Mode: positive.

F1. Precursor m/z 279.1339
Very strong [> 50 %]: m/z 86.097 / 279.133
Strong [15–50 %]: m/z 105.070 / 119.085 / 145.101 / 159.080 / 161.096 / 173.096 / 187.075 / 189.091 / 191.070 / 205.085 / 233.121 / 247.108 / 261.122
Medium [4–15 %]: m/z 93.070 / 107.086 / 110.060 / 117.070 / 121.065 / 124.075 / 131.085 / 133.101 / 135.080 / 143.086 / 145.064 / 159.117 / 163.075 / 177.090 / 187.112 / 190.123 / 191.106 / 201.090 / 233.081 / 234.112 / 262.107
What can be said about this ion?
Precursor loses CH4O to 247.108. Small ions: 145.101 C11H13+, 143.086 C11H11+, 133.101 C10H13+, 121.065 C8H9O+, 119.085 C9H11+, 117.070 C9H9+, 110.060 C6H8NO+, 107.086 C8H11+, 105.070 C8H9+, 93.070 C7H9+, 86.097 C5H12N+. Commonly read as 86.097 (leucine or isoleucine immonium), though other structures fit. No formula scored well. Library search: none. It comes off at 165 s.

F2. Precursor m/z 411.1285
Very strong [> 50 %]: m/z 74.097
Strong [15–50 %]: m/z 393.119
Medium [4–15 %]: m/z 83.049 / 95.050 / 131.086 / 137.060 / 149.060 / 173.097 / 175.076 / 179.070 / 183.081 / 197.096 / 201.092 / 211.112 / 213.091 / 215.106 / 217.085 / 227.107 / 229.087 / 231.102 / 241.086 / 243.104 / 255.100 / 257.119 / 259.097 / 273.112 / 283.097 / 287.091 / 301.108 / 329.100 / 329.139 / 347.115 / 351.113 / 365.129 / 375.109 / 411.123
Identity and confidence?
C19H23O10+; most likely C19H22O10 as [M+H]+. No structure assigned. It comes off at 167 s.

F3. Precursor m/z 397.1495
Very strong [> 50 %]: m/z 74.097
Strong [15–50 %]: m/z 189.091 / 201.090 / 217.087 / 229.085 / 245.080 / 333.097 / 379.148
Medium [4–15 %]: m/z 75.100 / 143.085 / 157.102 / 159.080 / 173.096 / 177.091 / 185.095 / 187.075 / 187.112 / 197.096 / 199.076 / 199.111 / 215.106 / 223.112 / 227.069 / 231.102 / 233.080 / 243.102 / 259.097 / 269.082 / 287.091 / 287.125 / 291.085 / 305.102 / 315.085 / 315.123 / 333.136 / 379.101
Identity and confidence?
Ion formula C19H25O9+; adduct and structure open. A better scan would help confirm this. It comes off at 168 s.

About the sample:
Source given for the study: environmental samples
Acquired on: Q Exactive
Preparation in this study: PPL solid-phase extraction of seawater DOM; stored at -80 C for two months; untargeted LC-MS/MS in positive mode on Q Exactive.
This injection: material: seawater dissolved organic matter (PPL extract); method: LC-MS/MS positive mode, Q Exactive; setting: CTD cast seawater
Study: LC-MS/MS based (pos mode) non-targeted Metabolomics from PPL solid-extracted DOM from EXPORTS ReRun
Tags: dom, EXPORTS, Marine Metabolomics
